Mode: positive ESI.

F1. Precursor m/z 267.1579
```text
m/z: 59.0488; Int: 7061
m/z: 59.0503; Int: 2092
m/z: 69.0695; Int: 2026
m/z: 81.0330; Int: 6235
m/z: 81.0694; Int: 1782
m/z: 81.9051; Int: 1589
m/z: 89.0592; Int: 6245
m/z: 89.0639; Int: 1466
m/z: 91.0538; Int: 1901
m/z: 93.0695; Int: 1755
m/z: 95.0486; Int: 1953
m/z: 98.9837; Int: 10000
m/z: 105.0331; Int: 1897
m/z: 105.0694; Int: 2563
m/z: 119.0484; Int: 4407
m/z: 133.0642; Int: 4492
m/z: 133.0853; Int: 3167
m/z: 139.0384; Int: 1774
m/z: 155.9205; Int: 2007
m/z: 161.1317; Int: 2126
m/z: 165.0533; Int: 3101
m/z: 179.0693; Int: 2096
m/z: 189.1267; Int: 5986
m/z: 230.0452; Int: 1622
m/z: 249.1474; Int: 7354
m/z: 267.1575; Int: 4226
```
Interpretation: Likely formula C15H22O4 ([M+H]+, ion C15H23O4+). Confidence 0.80. RT = 2.3 min CE 35.
Peak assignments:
  m/z 59.0488 C3H7O+
  m/z 69.0695 C5H9+
  m/z 81.0330 C5H5O+
  m/z 81.0694 C6H9+
  m/z 91.0538 C7H7+
  m/z 93.0695 C7H9+
  m/z 95.0486 C6H7O+
  m/z 105.0331 C7H5O+
  m/z 105.0694 C8H9+
  m/z 119.0484 C8H7O+
  m/z 133.0642 C9H9O+
  m/z 139.0384 C7H7O3+
  m/z 161.1317 C12H17+
  m/z 165.0533 C9H9O3+
  m/z 179.0693 C10H11O3+ (C5H12O lost)
  m/z 189.1267 C13H17O+ (C2H6O3 lost)
  m/z 249.1474 C15H21O3+ (H2O lost)
  m/z 267.1575 C15H23O4+ precursor

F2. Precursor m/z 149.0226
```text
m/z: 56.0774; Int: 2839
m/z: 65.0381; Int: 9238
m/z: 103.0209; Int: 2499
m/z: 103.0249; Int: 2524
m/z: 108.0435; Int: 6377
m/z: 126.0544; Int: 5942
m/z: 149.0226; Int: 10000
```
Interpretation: Tentative composition C8H5O3+. The spectrum may be mixed. RT = 2.3 min CE 35.

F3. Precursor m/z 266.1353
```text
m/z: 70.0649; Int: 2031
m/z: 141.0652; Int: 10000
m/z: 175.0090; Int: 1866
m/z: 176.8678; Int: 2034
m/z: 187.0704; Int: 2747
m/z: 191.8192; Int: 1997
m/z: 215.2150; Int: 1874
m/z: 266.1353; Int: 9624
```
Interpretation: Composition C12H21NNaO4+; not identified further. This ion alone may not settle the call. Much of the strong signal is not assigned to this ion. The spectrum may be mixed. RT = 2.3 min CE 35.

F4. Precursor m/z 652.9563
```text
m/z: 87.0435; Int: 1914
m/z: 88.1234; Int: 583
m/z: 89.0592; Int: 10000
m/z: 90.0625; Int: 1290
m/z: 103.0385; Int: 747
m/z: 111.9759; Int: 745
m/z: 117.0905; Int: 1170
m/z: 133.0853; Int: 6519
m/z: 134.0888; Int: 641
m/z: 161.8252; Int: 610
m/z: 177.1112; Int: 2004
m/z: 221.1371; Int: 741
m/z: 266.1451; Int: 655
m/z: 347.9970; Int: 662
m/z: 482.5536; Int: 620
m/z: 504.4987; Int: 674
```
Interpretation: No confident formula. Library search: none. RT = 2.3 min CE 35.

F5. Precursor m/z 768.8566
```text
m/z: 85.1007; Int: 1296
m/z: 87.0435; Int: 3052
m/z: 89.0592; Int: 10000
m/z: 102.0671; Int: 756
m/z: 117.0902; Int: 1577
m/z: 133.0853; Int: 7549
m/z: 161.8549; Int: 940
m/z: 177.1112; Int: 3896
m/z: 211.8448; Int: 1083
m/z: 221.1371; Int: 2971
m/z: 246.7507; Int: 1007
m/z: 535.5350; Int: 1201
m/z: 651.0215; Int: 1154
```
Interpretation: No confident formula. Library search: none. The spectrum may be mixed. RT = 2.5 min CE 35.

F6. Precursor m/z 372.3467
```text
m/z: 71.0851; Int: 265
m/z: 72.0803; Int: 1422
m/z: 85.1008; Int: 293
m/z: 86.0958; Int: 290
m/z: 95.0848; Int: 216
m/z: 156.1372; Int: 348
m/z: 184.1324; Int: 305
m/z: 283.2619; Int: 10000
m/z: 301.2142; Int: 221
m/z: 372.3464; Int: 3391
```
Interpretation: [M]+ of C22H46NO3; probably 2-hexadecanoyloxyethyl-(2-hydroxyethyl)-dimethylazanium, CCCCCCCCCCCCCCCC(=O)OCC[N+](C)(C)CCO or a near isomer. Confidence 0.78. RT = 2.4 min CE 35.
Ranked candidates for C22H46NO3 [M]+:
  2-hexadecanoyloxyethyl-(2-hydroxyethyl)-dimethylazanium, CCCCCCCCCCCCCCCC(=O)OCC[N+](C)(C)CCO 0.78
  not listed 0.22
Peak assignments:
  m/z 72.0803 C4H10N+
  m/z 283.2619 C18H35O2+ (C4H11NO lost)
  m/z 372.3464 C22H46NO3+ precursor

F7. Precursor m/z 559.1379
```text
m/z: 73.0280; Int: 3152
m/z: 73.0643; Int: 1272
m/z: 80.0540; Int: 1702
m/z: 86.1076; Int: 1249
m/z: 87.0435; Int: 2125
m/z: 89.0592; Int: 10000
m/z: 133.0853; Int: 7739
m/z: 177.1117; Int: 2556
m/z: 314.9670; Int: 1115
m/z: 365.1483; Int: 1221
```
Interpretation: No confident formula. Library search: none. The spectrum may be mixed. RT = 2.5 min CE 35.

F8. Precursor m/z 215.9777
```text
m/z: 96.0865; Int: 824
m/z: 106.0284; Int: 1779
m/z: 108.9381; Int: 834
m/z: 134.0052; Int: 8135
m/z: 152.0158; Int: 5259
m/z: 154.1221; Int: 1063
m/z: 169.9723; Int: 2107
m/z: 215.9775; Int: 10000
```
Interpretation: Tentatively 2-Benzothiazolesulfonic acid, O=S(=O)(O)c1nc2ccccc2s1 (C7H5NO3S2, [M+H]+). Class: Benzothiazoles. Confidence 0.51. RT = 2.4 min CE 35.
Ranked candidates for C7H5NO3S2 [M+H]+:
  2-Benzothiazolesulfonic acid, O=S(=O)(O)c1nc2ccccc2s1 0.51
  not listed 0.49
Peak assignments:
  m/z 106.0284 C6H4NO+
  m/z 134.0052 C7H4NS+ (H2O3S lost)
  m/z 152.0158 C7H6NOS+ (O2S lost)
  m/z 169.9723 C6H4NOS2+ (CH2O2 lost)
  m/z 215.9775 C7H6NO3S2+ precursor

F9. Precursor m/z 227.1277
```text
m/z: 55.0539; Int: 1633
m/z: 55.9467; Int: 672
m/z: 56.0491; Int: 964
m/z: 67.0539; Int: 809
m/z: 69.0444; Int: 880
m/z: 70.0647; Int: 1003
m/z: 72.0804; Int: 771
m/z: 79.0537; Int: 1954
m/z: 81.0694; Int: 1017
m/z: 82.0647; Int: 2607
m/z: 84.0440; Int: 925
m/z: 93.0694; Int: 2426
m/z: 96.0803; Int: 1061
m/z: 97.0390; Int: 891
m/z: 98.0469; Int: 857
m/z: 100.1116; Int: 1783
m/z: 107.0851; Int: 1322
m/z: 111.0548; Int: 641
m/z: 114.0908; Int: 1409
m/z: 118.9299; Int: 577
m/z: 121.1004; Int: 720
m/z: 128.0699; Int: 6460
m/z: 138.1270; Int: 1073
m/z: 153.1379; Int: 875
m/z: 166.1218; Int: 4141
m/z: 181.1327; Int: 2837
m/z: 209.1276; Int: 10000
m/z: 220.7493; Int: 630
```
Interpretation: No confident formula. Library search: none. The spectrum may be mixed. RT = 2.4 min CE 35.

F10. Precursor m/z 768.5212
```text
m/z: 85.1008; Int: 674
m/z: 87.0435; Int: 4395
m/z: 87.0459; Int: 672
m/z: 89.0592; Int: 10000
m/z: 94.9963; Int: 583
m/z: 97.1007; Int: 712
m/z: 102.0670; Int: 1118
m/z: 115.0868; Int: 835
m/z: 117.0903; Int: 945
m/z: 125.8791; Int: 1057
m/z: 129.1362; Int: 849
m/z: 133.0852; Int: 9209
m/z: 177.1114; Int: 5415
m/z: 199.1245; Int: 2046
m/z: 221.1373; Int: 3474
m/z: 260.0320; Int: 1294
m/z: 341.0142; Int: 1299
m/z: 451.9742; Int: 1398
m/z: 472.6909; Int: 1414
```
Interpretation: No confident formula. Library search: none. The spectrum may be mixed. RT = 2.4 min CE 35.

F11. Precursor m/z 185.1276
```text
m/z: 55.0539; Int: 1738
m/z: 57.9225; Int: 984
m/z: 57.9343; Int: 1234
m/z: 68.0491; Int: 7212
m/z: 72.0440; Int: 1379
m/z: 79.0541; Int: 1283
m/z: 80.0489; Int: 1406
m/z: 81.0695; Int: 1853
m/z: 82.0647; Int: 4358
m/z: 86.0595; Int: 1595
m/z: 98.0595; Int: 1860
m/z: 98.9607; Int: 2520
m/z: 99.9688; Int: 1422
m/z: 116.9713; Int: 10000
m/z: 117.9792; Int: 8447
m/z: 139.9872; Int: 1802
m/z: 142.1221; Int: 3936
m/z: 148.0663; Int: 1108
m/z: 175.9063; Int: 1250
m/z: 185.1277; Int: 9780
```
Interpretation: Tentative composition C9H17N2O2+. RT = 2.3 min CE 35.

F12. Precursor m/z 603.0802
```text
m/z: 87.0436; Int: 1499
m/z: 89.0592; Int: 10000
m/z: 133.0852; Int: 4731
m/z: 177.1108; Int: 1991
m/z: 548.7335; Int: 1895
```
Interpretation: Formula candidates: C23H23O19+ (score 0.83, explains 85%). If right, neutral C23H22O19, [M+H]+. Under C23H23O19+: peaks explained: 133.0852 C6H13O3+, 89.0592 C4H9O2+, 87.0436 C4H7O2+. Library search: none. The spectrum may be mixed. RT = 2.3 min CE 35.

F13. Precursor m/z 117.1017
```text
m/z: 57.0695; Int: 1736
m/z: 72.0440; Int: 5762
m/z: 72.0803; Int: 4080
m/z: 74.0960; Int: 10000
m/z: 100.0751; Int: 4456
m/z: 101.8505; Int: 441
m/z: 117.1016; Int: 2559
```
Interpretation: [M+H]+ of C5H12N2O, probably 1,1-diethylurea, CCN(CC)C(N)=O. Class: Organic carbonic acids and derivatives. Confidence 0.73. RT = 2.3 min CE 35.
Ranked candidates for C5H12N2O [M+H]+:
  1,1-diethylurea, CCN(CC)C(N)=O 0.73
  not listed 0.27
Peak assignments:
  m/z 57.0695 C4H9+ (CH4N2O lost)
  m/z 72.0440 C3H6NO+ (C2H7N lost)
  m/z 72.0803 C4H10N+ (CH3NO lost)
  m/z 74.0960 C4H12N+ (HNCO lost)
  m/z 100.0751 C5H10NO+ (NH3 lost)
  m/z 117.1016 C5H13N2O+ precursor

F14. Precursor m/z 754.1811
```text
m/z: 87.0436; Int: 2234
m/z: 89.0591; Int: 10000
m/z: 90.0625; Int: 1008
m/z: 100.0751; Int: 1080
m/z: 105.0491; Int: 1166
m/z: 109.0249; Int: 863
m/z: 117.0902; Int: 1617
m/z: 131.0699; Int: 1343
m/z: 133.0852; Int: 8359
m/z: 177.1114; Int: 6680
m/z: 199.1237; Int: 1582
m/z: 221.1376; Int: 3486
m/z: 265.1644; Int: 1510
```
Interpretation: No confident formula. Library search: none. The spectrum may be mixed. RT = 2.4 min CE 35.

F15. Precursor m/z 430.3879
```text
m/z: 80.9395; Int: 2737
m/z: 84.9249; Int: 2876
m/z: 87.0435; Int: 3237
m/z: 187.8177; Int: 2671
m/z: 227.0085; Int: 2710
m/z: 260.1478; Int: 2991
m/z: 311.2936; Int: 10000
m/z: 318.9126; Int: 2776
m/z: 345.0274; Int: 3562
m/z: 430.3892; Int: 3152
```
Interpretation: Tentative composition C25H52NO4+. Much of the strong signal is not assigned to this ion. RT = 2.4 min CE 35.

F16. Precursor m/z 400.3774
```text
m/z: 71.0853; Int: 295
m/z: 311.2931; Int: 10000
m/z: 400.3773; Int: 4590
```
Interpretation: Tentatively 2-hydroxyethyl-dimethyl-(2-octadecanoyloxyethyl)azanium, CCCCCCCCCCCCCCCCCC(=O)OCC[N+](C)(C)CCO or a related isomer (C24H50NO3, [M]+). Confidence 0.51. RT = 2.3 min CE 35.
Ranked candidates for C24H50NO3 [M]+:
  2-hydroxyethyl-dimethyl-(2-octadecanoyloxyethyl)azanium, CCCCCCCCCCCCCCCCCC(=O)OCC[N+](C)(C)CCO 0.30
  not listed 0.70
Peak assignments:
  m/z 311.2931 C20H39O2+ (C4H11NO lost)
  m/z 400.3773 C24H50NO3+ precursor

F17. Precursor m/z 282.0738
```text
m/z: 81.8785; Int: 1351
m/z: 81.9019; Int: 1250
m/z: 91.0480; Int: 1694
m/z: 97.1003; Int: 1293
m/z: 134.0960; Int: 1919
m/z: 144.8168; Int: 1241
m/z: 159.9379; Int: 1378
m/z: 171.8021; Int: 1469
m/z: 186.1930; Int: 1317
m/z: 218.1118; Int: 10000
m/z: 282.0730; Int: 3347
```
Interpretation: No confident formula. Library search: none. RT = 2.4 min CE 35.

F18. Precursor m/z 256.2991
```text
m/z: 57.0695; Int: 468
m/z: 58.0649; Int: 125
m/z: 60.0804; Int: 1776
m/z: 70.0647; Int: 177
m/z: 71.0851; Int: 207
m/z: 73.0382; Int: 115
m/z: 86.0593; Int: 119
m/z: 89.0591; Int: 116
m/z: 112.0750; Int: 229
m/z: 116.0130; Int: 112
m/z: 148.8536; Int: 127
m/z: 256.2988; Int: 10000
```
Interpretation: Tentatively Trimethyltetradecylammonium, CCCCCCCCCCCCCC[N+](C)(C)C or a related isomer (C17H38N, [M]+). Class: Organonitrogen compounds. Confidence 0.55. RT = 2.3 min CE 35.
Ranked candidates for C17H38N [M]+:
  Trimethyltetradecylammonium, CCCCCCCCCCCCCC[N+](C)(C)C 0.55
  not listed 0.45
Peak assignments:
  m/z 57.0695 C4H9+
  m/z 58.0649 C3H8N+
  m/z 60.0804 C3H10N+
  m/z 71.0851 C5H11+
  m/z 256.2988 C17H38N+ precursor

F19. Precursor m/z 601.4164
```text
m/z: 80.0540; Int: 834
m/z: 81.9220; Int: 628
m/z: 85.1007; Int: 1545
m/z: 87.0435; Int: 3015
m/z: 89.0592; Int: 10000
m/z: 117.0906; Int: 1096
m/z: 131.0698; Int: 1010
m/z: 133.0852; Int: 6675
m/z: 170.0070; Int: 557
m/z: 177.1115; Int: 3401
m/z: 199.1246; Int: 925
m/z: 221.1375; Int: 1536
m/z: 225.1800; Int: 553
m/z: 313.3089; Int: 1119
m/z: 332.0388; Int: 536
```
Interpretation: Formula candidates: C28H62N2O9P+ (score 0.70, explains 79%). If right, neutral C28H61N2O9P, [M+H]+. Under C28H62N2O9P+: main product ions: 313.3089 C20H41O2+, 221.1375 C10H21O5+, 177.1115 C8H17O4+, 170.0070 C6H4NO5+, 133.0852 C6H13O3+, 131.0698 C6H11O3+, 117.0906 C6H13O2+, 89.0592 C4H9O2+, 87.0435 C4H7O2+, 85.1007 C6H13+. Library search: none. The spectrum may be mixed. RT = 2.2 min CE 35.

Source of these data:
Organism or sample type: Homo sapiens
Instrument: Obitrap ID-X Tribrid
Study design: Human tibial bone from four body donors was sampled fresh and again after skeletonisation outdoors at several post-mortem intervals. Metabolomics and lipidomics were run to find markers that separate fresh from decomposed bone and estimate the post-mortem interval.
Clinical group: deceased body donor
Time: 2-10 days (fresh, pre-placement)
Method: HILIC, positive ESI, metabolomics
Decomposition stage: Fresh
Material: tibial bone
Dataset: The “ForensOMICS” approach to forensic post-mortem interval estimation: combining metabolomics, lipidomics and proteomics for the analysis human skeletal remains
